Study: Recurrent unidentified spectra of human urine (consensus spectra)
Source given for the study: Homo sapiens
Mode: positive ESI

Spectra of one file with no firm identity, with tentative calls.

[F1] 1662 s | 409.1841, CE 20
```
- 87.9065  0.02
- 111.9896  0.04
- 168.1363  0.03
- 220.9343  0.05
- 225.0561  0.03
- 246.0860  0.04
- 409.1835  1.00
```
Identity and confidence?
The ion is C16H34KO9+. Another ion of the same compound would help confirm this.

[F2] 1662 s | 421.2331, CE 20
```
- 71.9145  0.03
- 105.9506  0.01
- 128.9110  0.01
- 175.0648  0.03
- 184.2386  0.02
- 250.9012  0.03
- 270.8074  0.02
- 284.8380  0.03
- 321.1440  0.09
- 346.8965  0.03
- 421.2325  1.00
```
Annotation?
[M+Na]+ of C18H39O7P; best candidate, uncertain: Tri(butoxyethyl)phosphate, CCCCOCCOP(=O)(OCCOCCCC)OCCOCCCC.

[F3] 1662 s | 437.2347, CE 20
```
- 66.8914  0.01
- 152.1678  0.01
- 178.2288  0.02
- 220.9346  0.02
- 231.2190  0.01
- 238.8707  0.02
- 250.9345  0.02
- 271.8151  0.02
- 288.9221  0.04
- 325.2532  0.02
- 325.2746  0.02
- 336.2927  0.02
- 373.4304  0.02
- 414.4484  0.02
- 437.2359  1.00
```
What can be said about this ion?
Best ion formula, uncertain: C18H38NaO10+. Another ion of the same compound would help confirm this.

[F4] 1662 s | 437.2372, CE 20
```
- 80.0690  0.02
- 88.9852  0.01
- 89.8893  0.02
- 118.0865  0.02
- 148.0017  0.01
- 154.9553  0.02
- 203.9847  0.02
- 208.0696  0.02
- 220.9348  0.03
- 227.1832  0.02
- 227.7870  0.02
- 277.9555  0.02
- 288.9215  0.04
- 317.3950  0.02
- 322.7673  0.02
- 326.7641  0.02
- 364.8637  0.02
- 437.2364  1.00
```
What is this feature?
The ion is C18H38NaO10+. Another ion of the same compound would help confirm this.

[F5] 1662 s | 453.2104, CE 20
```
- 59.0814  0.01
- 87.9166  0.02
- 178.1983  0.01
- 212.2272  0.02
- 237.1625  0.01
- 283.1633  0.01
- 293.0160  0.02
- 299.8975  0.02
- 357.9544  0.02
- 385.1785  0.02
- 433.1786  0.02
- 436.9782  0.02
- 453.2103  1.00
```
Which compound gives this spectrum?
The ion is C18H38KO10+. Another ion of the same compound would help confirm this.

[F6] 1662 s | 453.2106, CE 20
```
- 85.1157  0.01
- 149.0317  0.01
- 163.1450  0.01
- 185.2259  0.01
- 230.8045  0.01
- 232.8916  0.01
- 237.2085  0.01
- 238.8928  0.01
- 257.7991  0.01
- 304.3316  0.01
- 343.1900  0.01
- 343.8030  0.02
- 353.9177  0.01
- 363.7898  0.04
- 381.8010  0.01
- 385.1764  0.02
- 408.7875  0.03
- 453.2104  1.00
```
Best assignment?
The ion is C18H38KO10+. Another ion of the same compound would help confirm this.

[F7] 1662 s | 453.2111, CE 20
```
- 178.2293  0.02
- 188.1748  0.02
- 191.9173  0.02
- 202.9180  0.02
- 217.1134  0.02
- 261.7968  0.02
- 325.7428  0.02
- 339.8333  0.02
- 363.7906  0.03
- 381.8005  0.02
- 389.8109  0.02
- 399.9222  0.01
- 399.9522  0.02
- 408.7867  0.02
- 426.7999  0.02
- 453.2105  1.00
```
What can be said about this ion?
Best ion formula, uncertain: C18H38KO10+. Another ion of the same compound would help confirm this.

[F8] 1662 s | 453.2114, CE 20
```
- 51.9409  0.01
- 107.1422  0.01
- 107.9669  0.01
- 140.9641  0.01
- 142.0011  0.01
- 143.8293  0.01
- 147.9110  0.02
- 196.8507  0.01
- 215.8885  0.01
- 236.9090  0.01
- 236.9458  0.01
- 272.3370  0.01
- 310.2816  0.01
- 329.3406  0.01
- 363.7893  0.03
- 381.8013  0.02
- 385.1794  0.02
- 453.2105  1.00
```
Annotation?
Best ion formula, uncertain: C18H38KO10+. Another ion of the same compound would help confirm this.

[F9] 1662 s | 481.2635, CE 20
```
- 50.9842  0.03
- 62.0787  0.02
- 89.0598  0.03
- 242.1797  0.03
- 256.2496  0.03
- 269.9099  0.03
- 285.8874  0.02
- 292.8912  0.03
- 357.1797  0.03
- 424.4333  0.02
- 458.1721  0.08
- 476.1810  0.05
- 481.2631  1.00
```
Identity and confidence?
The ion is C20H42NaO11+. Another ion of the same compound would help confirm this.

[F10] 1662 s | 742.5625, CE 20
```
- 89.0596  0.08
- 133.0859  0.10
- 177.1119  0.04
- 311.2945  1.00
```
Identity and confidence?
Low-mass fragments fit 133.0859 C6H13O3+, 89.0596 C4H9O2+. No formula scored well. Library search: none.

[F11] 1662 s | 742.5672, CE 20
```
- 89.0597  0.07 <C4H9O2+>
- 133.0861  0.12 <C6H13O3+>
- 177.1120  0.05 <C8H17O4+>
- 311.2948  1.00 <C20H39O2+>
```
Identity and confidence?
Tentatively CCCCCCCCCCCCCCCCCC(=O)OCCOCCOCCOCCOCCOCCOCCOCCOCCOCCO or a related isomer (C38H76O12, [M+NH4]+). Class: Fatty Acyls.
Chance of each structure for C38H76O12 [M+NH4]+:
  CCCCCCCCCCCCCCCCCC(=O)OCCOCCOCCOCCOCCOCCOCCOCCOCCOCCO 66%
  something else 34%

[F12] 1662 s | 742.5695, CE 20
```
- 87.9593  0.04
- 89.0599  0.10 <C4H9O2+>
- 127.0222  0.04
- 133.0861  0.12 <C6H13O3+>
- 149.8656  0.04
- 177.1125  0.06 <C8H17O4+>
- 262.9209  0.04
- 311.2951  1.00 <C20H39O2+>
- 470.8658  0.04
- 475.9393  0.05
- 479.5161  0.04
- 485.6527  0.04
- 500.4975  0.04
- 533.4366  0.04
- 572.3978  0.04
- 707.4390  0.05
```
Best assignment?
C38H80NO12+; most likely C38H76O12 as [M+NH4]+. No structure assigned. This scan alone may not settle the call.
Chance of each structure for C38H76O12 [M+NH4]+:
  CCCCCCCCCCCCCCCCCC(=O)OCCOCCOCCOCCOCCOCCOCCOCCOCCOCCO 46%
  something else 54%

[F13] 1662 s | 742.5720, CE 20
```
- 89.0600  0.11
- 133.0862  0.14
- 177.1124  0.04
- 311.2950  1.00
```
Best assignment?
Low-mass fragments fit 133.0862 C6H13O3+, 89.0600 C4H9O2+. No formula scored well. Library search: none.

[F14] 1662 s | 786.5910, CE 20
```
- 89.0599  0.18 <C4H9O2+>
- 133.0861  0.13 <C6H13O3+>
- 177.1122  0.06 <C8H17O4+>
- 257.2480  0.09 <C16H33O2+>
- 311.2947  1.00 <C20H39O2+>
```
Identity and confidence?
Tentatively CCCCCCCCCCCCCCCCCC(=O)OCCOCCOCCOCCOCCOCCOCCOCCOCCOCCOCCO or a related isomer (C40H80O13, [M+NH4]+).
Chance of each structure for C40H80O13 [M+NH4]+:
  CCCCCCCCCCCCCCCCCC(=O)OCCOCCOCCOCCOCCOCCOCCOCCOCCOCCOCCO 64%
  something else 36%

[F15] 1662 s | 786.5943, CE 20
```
- 57.0701  0.05 <C4H9+>
- 89.0601  0.22 <C4H9O2+>
- 131.1073  0.05 <C7H15O2+>
- 133.0862  0.22 <C6H13O3+>
- 177.1126  0.10 <C8H17O4+>
- 257.2479  0.12 <C16H33O2+>
- 311.2952  1.00 <C20H39O2+>
```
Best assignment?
Tentatively CCCCCCCCCCCCCCCCCC(=O)OCCOCCOCCOCCOCCOCCOCCOCCOCCOCCOCCO or a related isomer (C40H80O13, [M+NH4]+).
Chance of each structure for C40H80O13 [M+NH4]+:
  CCCCCCCCCCCCCCCCCC(=O)OCCOCCOCCOCCOCCOCCOCCOCCOCCOCCOCCO 63%
  something else 37%

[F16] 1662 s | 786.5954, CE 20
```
- 71.0857  0.05 <C5H11+>
- 85.1012  0.07 <C6H13+>
- 89.0601  0.24 <C4H9O2+>
- 117.0910  0.04 <C6H13O2+>
- 133.0860  0.16 <C6H13O3+>
- 177.1124  0.06 <C8H17O4+>
- 257.2477  0.12 <C16H33O2+>
- 311.2952  1.00 <C20H39O2+>
```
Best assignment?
Tentatively CCCCCCCCCCCCCCCCCC(=O)OCCOCCOCCOCCOCCOCCOCCOCCOCCOCCOCCO or a related isomer (C40H80O13, [M+NH4]+).
Chance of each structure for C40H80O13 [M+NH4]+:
  CCCCCCCCCCCCCCCCCC(=O)OCCOCCOCCOCCOCCOCCOCCOCCOCCOCCOCCO 64%
  something else 36%

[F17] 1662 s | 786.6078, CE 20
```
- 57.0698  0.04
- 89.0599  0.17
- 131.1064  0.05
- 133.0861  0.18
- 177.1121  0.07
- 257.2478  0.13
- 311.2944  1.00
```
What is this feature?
Low-mass fragments fit 133.0861 C6H13O3+, 89.0599 C4H9O2+. Possible markers: 133.0861 (polyethylene glycol unit), 89.0599 (polyethylene glycol unit). No formula scored well. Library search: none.

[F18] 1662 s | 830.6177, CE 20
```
- 89.0597  0.14 <C4H9O2+>
- 107.1168  0.04
- 131.0699  0.04 <C6H11O3+>
- 133.0862  0.18 <C6H13O3+>
- 166.1239  0.04 <C10H16NO+>
- 177.1122  0.08 <C8H17O4+>
- 204.9080  0.05
- 311.2946  1.00 <C20H39O2+>
- 379.3041  0.04
- 384.8210  0.04
- 450.1788  0.05
- 602.0650  0.04
- 605.1557  0.05
- 680.5071  0.04
- 715.2314  0.04
- 754.9525  0.05
```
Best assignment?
Tentatively CCCCCCCCCCCCCCCCCC(=O)OCCOCCOCCOCCOCCOCCOCCOCCOCCOCCOCCOCCO or a related isomer (C42H84O14, [M+NH4]+). Class: Fatty Acyls. This scan alone may not settle the call.
Chance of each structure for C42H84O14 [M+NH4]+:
  CCCCCCCCCCCCCCCCCC(=O)OCCOCCOCCOCCOCCOCCOCCOCCOCCOCCOCCOCCO 68%
  something else 32%

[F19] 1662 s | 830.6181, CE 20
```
- 89.0600  0.18 <C4H9O2+>
- 117.0910  0.04 <C6H13O2+>
- 133.0863  0.19 <C6H13O3+>
- 177.1121  0.08 <C8H17O4+>
- 311.2950  1.00 <C20H39O2+>
```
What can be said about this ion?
[M+NH4]+ of C42H84O14; probably CCCCCCCCCCCCCCCCCC(=O)OCCOCCOCCOCCOCCOCCOCCOCCOCCOCCOCCOCCO or a near isomer. Class: Fatty Acyls.
Chance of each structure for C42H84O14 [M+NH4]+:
  CCCCCCCCCCCCCCCCCC(=O)OCCOCCOCCOCCOCCOCCOCCOCCOCCOCCOCCOCCO 71%
  something else 29%

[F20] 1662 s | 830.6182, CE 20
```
- 89.0596  0.15 <C4H9O2+>
- 133.0859  0.13 <C6H13O3+>
- 177.1122  0.11 <C8H17O4+>
- 178.2279  0.14
- 311.2946  1.00 <C20H39O2+>
```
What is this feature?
Tentatively CCCCCCCCCCCCCCCCCC(=O)OCCOCCOCCOCCOCCOCCOCCOCCOCCOCCOCCOCCO or a related isomer (C42H84O14, [M+NH4]+). Class: Fatty Acyls. This scan alone may not settle the call.
Chance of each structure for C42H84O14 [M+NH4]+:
  CCCCCCCCCCCCCCCCCC(=O)OCCOCCOCCOCCOCCOCCOCCOCCOCCOCCOCCOCCO 68%
  something else 32%

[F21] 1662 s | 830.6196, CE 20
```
- 71.0857  0.04 <C5H11+>
- 89.0601  0.18 <C4H9O2+>
- 133.0863  0.20 <C6H13O3+>
- 177.1124  0.09 <C8H17O4+>
- 311.2952  1.00 <C20H39O2+>
```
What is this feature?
Tentatively CCCCCCCCCCCCCCCCCC(=O)OCCOCCOCCOCCOCCOCCOCCOCCOCCOCCOCCOCCO or a related isomer (C42H84O14, [M+NH4]+). Class: Fatty Acyls.
Chance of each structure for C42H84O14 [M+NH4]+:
  CCCCCCCCCCCCCCCCCC(=O)OCCOCCOCCOCCOCCOCCOCCOCCOCCOCCOCCOCCO 70%
  something else 30%

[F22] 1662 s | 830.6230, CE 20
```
- 89.0596  0.14 <C4H9O2+>
- 133.0858  0.15 <C6H13O3+>
- 177.1127  0.04 <C8H17O4+>
- 311.2944  1.00 <C20H39O2+>
- 336.2237  0.04
- 627.4948  0.04
```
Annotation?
Tentatively CCCCCCCCCCCCCCCCCC(=O)OCCOCCOCCOCCOCCOCCOCCOCCOCCOCCOCCOCCO or a related isomer (C42H84O14, [M+NH4]+). Class: Fatty Acyls. This scan alone may not settle the call.
Chance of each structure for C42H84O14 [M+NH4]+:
  CCCCCCCCCCCCCCCCCC(=O)OCCOCCOCCOCCOCCOCCOCCOCCOCCOCCOCCOCCO 68%
  something else 32%

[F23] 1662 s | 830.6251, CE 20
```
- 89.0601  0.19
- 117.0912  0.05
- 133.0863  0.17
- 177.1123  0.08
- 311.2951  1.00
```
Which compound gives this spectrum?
Low-mass fragments fit 133.0863 C6H13O3+, 117.0912 C6H13O2+, 89.0601 C4H9O2+. Possible markers: 133.0863 (polyethylene glycol unit), 89.0601 (polyethylene glycol unit). No formula scored well. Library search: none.

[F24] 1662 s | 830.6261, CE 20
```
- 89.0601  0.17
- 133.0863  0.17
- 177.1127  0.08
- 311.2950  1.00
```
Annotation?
Low-mass fragments fit 133.0863 C6H13O3+, 89.0601 C4H9O2+. Possible markers: 133.0863 (polyethylene glycol unit), 89.0601 (polyethylene glycol unit). No formula scored well. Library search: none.

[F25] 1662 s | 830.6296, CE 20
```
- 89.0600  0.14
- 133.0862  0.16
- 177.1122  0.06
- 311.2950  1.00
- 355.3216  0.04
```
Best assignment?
Low-mass fragments fit 133.0862 C6H13O3+, 89.0600 C4H9O2+. Possible markers: 133.0862 (polyethylene glycol unit). No formula scored well. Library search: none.
